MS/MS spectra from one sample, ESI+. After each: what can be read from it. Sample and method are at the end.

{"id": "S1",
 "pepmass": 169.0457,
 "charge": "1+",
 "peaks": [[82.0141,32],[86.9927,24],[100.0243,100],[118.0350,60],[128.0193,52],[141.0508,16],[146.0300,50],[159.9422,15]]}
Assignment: Reads as magnesium adduct ion (MgC5H9N2O3+). RT 1000 s. Energy setting: 50.

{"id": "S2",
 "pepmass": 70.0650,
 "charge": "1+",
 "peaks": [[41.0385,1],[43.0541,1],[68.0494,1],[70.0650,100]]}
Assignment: The ion is C4H8N+. RT 1001 s. Energy setting: 50.
Annotated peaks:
41.0385 = C3H5+ (CH3N lost)
43.0541 = C3H7+ (HCN lost)
70.0650 = C4H8N+ (precursor)

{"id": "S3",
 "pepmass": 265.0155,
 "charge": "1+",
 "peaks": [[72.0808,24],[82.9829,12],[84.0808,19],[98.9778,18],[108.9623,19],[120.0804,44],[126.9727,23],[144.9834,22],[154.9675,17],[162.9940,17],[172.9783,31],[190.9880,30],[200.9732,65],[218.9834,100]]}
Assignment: Reads as inorganic or metal-containing ion. RT 1001 s. Energy setting: 50.

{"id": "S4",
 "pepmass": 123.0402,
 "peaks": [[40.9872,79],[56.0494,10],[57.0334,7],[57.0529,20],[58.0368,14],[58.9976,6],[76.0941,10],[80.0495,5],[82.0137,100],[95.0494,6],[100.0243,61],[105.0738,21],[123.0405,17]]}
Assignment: Reads as magnesium adduct ion (MgC4H7N2O+). RT 1001 s. Energy setting: 50.

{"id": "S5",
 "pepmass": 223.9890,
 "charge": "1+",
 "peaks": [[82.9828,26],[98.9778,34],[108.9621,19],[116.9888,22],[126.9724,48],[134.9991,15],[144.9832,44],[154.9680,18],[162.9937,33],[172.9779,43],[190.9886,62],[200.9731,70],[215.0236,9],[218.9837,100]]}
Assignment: Reads as inorganic or metal-containing ion. RT 1001 s. Energy setting: 50.

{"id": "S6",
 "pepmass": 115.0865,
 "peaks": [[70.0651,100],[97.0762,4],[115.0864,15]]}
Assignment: The ion is C5H11N2O+. Class: Carboxylic acids and derivatives. RT 1002 s. Energy setting: 50.
Chance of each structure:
3-aminopiperidin-2-one, NC1CCCNC1=O as [M+H]+ (27%)
Ornithine, NCCCC(N)C(=O)O as [M+H-H2O]+ (27%)
prolinamide, NC(=O)C1CCCN1 as [M+H]+ (7%)
none of these (39%)
Annotated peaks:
70.0651 = C4H8N+ (CH3NO lost)
97.0762 = C5H9N2+ (H2O lost)
115.0864 = C5H11N2O+ (precursor)

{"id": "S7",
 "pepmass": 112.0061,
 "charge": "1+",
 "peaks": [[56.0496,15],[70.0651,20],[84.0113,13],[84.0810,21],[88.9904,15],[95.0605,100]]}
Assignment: Neutral losses: CO to 84.0113. No formula scored well. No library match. RT 1002 s. Energy setting: 50.

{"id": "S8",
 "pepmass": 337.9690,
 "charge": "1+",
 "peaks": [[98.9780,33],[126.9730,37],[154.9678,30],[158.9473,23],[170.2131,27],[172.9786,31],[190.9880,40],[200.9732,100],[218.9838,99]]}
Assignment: Reads as inorganic or metal-containing ion. RT 1002 s. Energy setting: 50.

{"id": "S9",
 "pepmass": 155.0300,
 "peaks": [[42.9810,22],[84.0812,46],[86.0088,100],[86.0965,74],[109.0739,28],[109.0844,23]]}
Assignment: No formula scored well. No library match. RT 1002 s. Energy setting: 50.

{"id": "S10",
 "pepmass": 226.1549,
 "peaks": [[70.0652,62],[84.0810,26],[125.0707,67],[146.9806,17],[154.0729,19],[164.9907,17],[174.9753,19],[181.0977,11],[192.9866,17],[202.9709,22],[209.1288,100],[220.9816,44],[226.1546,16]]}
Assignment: C11H20N3O2+; most likely C11H19N3O2 as [M+H]+. No structure assigned. Class: Carboxylic acids and derivatives. The spectrum may be mixed. RT 1002 s. Energy setting: 50.
Chance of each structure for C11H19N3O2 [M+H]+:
NCCCCC1NC(=O)C2CCCN2C1=O (30%)
none of these (70%)
Annotated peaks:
70.0652 = C4H8N+
84.0810 = C5H10N+
125.0707 = C6H9N2O+
154.0729 = C7H10N2O2+•
181.0977 = C9H13N2O2+ (C2H7N lost)
209.1288 = C11H17N2O2+ (NH3 lost)
226.1546 = C11H20N3O2+ (precursor)

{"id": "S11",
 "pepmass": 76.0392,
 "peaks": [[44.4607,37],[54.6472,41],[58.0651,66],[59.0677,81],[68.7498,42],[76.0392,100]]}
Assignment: Best ion formula, uncertain: C2H6NO2+. Some main peaks are unassigned, so the spectrum may be mixed. RT 1002 s. Energy setting: 50.

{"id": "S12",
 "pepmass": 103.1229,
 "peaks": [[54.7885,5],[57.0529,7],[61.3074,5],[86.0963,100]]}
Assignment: C5H15N2+; most likely C5H14N2 as [M+H]+. No structure assigned. Class: Organonitrogen compounds. RT 1003 s. Energy setting: 50.
Chance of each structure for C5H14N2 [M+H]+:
Cadaverine, NCCCCCN (13%)
Dimethylaminopropylamine, CN(C)CCCN (3%)
none of these (84%)
Annotated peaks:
86.0963 = C5H12N+ (NH3 lost)

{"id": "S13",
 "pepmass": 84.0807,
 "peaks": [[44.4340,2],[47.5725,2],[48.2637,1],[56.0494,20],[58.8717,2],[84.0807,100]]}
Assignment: C5H10N+; most likely C5H9N as [M+H]+. No structure assigned. A better scan would help confirm this. RT 1003 s. Energy setting: 50.
Chance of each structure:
Pentanenitrile, CCCCC#N as [M+H]+ (17%)
Prolinol, OCC1CCCN1 as [M+H-H2O]+ (3%)
none of these (80%)
Annotated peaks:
56.0494 = C3H6N+ (C2H4 lost)
84.0807 = C5H10N+ (precursor)

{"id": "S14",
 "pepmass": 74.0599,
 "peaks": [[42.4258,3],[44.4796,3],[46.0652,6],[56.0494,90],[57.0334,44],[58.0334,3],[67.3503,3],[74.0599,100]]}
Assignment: C3H8NO+; most likely C3H7NO as [M+H]+. No structure assigned. RT 1004 s. Energy setting: 50.
Chance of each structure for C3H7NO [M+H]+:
Aminoacetone, CC(=O)CN (39%)
Propanamide, CCC(N)=O (9%)
2-aminoprop-2-en-1-ol, C=C(N)CO (3%)
none of these (49%)
Annotated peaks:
46.0652 = C2H8N+ (CO lost)
56.0494 = C3H6N+ (H2O lost)
57.0334 = C3H5O+ (NH3 lost)
74.0599 = C3H8NO+ (precursor)

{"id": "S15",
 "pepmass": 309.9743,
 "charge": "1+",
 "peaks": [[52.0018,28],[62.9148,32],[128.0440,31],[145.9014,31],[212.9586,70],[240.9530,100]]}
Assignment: Reads as inorganic or metal-containing ion. RT 1004 s. Energy setting: 50.

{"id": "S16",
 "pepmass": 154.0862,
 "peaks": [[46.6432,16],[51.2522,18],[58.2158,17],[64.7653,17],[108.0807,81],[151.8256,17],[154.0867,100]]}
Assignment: The ion is C8H12NO2+. A better scan would help confirm this. RT 1004 s. Energy setting: 50.

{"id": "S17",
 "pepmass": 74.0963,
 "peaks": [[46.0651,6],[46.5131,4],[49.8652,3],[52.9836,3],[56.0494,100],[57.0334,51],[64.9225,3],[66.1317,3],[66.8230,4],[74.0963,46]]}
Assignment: Best ion formula, uncertain: C4H12N+. The spectrum may be mixed. RT 1005 s. Energy setting: 50.

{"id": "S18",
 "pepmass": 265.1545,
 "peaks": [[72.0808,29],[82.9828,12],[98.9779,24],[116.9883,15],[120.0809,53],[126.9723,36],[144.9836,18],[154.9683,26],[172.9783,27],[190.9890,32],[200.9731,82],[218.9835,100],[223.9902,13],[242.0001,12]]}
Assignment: C14H21N2O3+; most likely C14H20N2O3 as [M+H]+. No structure assigned. Some main peaks are unassigned, so the spectrum may be mixed. The spectrum may be mixed. RT 1005 s. Energy setting: 50.

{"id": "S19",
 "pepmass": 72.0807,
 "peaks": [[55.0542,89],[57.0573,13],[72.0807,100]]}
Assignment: The ion is C4H10N+. Possibly formed in the source. RT 1005 s. Energy setting: 50.
Annotated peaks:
55.0542 = C4H7+ (NH3 lost)
72.0807 = C4H10N+ (precursor)

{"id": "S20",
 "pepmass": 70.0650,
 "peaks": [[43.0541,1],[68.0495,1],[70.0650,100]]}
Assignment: The ion is C4H8N+. RT 1006 s. Energy setting: 50.
Annotated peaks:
43.0541 = C3H7+ (HCN lost)
70.0650 = C4H8N+ (precursor)

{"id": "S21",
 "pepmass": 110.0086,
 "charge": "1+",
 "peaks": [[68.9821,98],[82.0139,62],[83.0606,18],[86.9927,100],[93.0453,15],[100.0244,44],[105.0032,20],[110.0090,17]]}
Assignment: Reads as magnesium adduct ion (MgC3H4NO2+). RT 1006 s. Energy setting: 50.

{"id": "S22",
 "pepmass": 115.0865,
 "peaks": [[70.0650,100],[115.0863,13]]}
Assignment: The ion is C5H11N2O+. A better scan would help confirm this. RT 1007 s. Energy setting: 50.
Chance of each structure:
Ornithine, NCCCC(N)C(=O)O as [M+H-H2O]+ (30%)
prolinamide, NC(=O)C1CCCN1 as [M+H]+ (4%)
none of these (66%)
Annotated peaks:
70.0650 = C4H8N+ (CH3NO lost)
115.0863 = C5H11N2O+ (precursor)

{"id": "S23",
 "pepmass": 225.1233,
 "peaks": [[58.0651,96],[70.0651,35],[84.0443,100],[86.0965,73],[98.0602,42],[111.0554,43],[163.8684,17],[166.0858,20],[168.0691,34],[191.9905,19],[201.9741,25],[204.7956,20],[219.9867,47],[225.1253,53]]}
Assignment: Small ions: 111.0554 C5H7N2O+, 98.0602 C5H8NO+, 86.0965 C5H12N+, 84.0443 C4H6NO+, 70.0651 C4H8N+, 58.0651 C3H8N+. Commonly read as 86.0965 (leucine or isoleucine immonium), 84.0443 (glutamate or glutamine fragment), 70.0651 (proline immonium), though other structures fit. No formula scored well. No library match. The spectrum may be mixed. RT 1007 s. Energy setting: 50.

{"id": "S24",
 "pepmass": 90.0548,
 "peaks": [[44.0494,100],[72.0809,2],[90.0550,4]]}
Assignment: Tentatively Alanine, CC(N)C(=O)O (C3H7NO2, [M+H]+). Class: Carboxylic acids and derivatives. RT 1007 s. Energy setting: 50.
Chance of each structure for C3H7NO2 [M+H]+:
Alanine, CC(N)C(=O)O (51%)
Sarcosine, CNCC(=O)O (13%)
none of these (36%)
Annotated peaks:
44.0494 = C2H6N+ (CH2O2 lost)
90.0550 = C3H8NO2+ (precursor)

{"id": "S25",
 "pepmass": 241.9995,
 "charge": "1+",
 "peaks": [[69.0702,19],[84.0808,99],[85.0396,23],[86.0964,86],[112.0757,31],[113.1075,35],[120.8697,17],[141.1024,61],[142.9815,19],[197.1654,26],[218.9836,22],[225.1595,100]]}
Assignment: No formula scored well. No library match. RT 1007 s. Energy setting: 50.

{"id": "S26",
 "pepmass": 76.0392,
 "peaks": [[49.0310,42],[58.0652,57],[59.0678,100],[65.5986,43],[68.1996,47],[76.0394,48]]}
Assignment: Best ion formula, uncertain: C2H6NO2+. Some main peaks are unassigned, so the spectrum may be mixed. RT 1008 s. Energy setting: 50.

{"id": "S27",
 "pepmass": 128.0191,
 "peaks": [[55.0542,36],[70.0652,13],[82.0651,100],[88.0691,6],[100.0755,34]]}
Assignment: No formula scored well. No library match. RT 1008 s. Energy setting: 50.

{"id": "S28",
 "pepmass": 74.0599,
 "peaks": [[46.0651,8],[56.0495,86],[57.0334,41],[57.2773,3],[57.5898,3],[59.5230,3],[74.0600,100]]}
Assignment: C3H8NO+; most likely C3H7NO as [M+H]+. No structure assigned. RT 1008 s. Energy setting: 50.
Chance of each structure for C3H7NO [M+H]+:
Aminoacetone, CC(=O)CN (39%)
Propanamide, CCC(N)=O (9%)
2-aminoprop-2-en-1-ol, C=C(N)CO (3%)
none of these (49%)
Annotated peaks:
46.0651 = C2H8N+ (CO lost)
56.0495 = C3H6N+ (H2O lost)
57.0334 = C3H5O+ (NH3 lost)
74.0600 = C3H8NO+ (precursor)

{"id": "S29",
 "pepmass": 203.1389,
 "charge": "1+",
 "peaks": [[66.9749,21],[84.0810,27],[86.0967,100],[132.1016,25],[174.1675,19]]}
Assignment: C9H19N2O3+; most likely C9H18N2O3 as [M+H]+. No structure assigned. Class: Carboxylic acids and derivatives. RT 1009 s. Energy setting: 50.
Chance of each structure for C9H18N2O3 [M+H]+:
Ala-Ile, CCC(C)C(NC(=O)C(C)N)C(=O)O (30%)
Ala-Leu, CC(C)CC(NC(=O)C(C)N)C(=O)O (9%)
none of these (61%)
Annotated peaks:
84.0810 = C5H10N+
86.0967 = C5H12N+
132.1016 = C6H14NO2+ (C3H5NO lost)

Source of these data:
MS platform: Thermo Orbitrap Exploris 240
Run type: pooled QC
This injection: material: Bacterial cells
Project: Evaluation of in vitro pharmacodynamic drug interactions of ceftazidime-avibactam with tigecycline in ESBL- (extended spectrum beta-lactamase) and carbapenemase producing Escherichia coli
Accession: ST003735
